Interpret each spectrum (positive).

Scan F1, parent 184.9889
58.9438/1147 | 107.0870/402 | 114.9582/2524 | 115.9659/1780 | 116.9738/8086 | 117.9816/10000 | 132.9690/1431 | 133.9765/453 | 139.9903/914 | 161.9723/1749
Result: Reads as inorganic or metal-containing ion. tR 384 s.

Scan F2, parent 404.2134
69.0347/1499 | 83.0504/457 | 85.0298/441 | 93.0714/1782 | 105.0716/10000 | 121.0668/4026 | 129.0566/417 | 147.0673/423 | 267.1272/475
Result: Ion formula probably C19H34NO6S+. This scan alone may not settle the call. Some main peaks are unassigned, so the spectrum may be mixed. tR 378 s.

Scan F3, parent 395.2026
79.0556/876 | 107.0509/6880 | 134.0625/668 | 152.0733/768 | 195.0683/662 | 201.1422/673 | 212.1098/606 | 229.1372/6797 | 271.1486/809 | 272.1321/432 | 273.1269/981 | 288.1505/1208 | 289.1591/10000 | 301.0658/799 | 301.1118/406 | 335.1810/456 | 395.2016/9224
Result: Ion formula probably C20H31N2O4S+. tR 371 s.
Peaks:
  134.0625 C5H12NOS+
  152.0733 C5H14NO2S+
  195.0683 C7H15O4S+
  201.1422 C10H21N2S+ (C10H10O4 lost)
  212.1098 C11H18NOS+ (C9H13NO3 lost)
  229.1372 C11H21N2OS+ (C9H10O3 lost)
  271.1486 C13H23N2O2S+ (C7H8O2 lost)
  272.1321 C13H22NO3S+ (C7H9NO lost)
  273.1269 C12H21N2O3S+ (C8H10O lost)
  289.1591 C13H25N2O3S+ (C7H6O lost)
  335.1810 C18H27N2O2S+ (C2H4O2 lost)
  395.2016 C20H31N2O4S+ (precursor)

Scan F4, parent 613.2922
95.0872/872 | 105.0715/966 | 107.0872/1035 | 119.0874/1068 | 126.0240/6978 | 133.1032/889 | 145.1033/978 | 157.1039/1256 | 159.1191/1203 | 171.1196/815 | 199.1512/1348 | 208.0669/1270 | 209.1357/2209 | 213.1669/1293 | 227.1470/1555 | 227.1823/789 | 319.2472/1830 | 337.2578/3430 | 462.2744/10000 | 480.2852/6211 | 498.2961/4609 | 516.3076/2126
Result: No confident formula. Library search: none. tR 372 s.

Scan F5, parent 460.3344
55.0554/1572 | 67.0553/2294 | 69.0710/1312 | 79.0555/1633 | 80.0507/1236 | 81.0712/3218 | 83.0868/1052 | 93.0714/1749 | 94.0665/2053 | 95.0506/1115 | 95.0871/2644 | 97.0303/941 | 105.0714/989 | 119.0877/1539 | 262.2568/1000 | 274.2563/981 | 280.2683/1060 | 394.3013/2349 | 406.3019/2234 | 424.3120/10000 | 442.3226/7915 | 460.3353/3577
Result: Losses from the precursor: H2O to 442.3226, 2 H2O to 424.3120, 3 H2O to 406.3019, C6H12O6 to 280.2683. Low-mass fragments fit 80.0507 C5H6N+, 79.0555 C6H7+, 69.0710 C5H9+, 67.0553 C5H7+, 55.0554 C4H7+. No confident formula. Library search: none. tR 379 s.

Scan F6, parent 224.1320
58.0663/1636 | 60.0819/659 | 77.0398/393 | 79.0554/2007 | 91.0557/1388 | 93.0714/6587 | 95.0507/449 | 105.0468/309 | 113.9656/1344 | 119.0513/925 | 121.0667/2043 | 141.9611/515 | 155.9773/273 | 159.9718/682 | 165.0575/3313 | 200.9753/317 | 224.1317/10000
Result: Losses from the precursor: C3H9N to 165.0575. Low-mass fragments fit 60.0819 C3H10N+, 58.0663 C3H8N+. No confident formula. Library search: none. tR 384 s.

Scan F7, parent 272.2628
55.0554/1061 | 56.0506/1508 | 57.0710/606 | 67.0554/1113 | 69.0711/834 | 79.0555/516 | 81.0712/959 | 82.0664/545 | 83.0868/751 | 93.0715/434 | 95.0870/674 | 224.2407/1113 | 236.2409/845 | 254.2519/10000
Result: Losses from the precursor: H2O to 254.2519. Low-mass fragments fit 69.0711 C5H9+, 67.0554 C5H7+, 57.0710 C4H9+, 56.0506 C3H6N+, 55.0554 C4H7+. No confident formula. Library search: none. tR 374 s.

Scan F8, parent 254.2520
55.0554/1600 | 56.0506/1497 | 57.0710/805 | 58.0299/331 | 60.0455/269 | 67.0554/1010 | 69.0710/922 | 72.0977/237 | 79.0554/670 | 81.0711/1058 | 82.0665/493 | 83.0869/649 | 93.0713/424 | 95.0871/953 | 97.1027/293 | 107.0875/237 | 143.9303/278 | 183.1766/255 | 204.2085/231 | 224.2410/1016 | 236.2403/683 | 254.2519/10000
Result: Losses from the precursor: H2O to 236.2403, CH2O to 224.2410. No confident formula. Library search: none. tR 375 s.

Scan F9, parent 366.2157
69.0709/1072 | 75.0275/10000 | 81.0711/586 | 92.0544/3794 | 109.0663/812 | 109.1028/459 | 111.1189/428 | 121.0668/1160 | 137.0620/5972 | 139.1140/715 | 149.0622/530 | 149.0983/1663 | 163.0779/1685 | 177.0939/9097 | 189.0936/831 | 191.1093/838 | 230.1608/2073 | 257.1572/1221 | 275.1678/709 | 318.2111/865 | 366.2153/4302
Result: Low-mass fragments fit 81.0711 C6H9+, 69.0709 C5H9+. No confident formula. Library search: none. tR 373 s.

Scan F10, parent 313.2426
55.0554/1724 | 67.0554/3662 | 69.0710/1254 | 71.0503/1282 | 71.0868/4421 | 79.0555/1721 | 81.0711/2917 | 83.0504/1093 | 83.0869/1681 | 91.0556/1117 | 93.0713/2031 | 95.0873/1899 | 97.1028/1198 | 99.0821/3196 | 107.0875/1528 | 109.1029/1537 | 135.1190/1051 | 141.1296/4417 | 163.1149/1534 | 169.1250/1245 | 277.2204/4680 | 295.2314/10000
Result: Losses from the precursor: H2O to 295.2314, 2 H2O to 277.2204. Low-mass fragments fit 81.0711 C6H9+, 79.0555 C6H7+, 71.0868 C5H11+, 71.0503 C4H7O+, 69.0710 C5H9+, 67.0554 C5H7+, 55.0554 C4H7+. No confident formula. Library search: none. tR 368 s.

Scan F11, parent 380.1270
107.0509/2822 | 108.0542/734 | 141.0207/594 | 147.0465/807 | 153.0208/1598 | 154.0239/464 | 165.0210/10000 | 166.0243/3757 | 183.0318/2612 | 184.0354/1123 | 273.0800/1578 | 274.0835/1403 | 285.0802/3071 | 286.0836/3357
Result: Formula candidates: C17H22N3O5S+ (100% of fragment height). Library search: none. tR 370 s.

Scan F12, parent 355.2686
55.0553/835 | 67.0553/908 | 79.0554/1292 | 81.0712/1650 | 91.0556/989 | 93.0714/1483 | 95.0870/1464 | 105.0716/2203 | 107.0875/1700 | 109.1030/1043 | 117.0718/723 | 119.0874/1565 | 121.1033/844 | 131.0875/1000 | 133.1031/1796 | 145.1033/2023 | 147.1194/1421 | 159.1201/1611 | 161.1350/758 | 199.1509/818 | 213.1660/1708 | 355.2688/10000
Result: Low-mass fragments fit 79.0554 C6H7+, 67.0553 C5H7+, 55.0553 C4H7+. No confident formula. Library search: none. tR 373 s.

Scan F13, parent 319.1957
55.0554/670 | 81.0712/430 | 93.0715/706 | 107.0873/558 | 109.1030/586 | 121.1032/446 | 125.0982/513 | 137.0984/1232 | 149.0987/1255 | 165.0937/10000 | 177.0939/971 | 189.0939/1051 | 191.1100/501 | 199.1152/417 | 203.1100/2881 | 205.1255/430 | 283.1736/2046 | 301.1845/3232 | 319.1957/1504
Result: Losses from the precursor: H2O to 301.1845, 2 H2O to 283.1736. Low-mass fragments fit 55.0554 C4H7+. Formula candidates: C16H31O4S+ (71% of fragment height). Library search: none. tR 374 s.

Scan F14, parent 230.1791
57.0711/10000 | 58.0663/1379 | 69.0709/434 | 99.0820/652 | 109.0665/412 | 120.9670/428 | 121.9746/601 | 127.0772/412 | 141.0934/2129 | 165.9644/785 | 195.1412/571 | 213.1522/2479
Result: Losses from the precursor: NH3 to 213.1522. No confident formula. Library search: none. tR 381 s.

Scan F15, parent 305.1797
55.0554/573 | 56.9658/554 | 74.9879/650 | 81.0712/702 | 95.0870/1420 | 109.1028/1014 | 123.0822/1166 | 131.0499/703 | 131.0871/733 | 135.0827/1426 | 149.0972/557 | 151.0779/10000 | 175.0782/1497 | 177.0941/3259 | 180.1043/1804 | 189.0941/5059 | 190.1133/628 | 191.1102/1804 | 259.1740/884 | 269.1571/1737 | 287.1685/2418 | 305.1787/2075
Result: Losses from the precursor: H2O to 287.1685, 2 H2O to 269.1571. Low-mass fragments fit 55.0554 C4H7+. Formula candidates: C15H29O4S+ (68% of fragment height). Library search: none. tR 385 s.

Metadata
Source: Mus musculus
MS platform: Q Exactive
Dataset: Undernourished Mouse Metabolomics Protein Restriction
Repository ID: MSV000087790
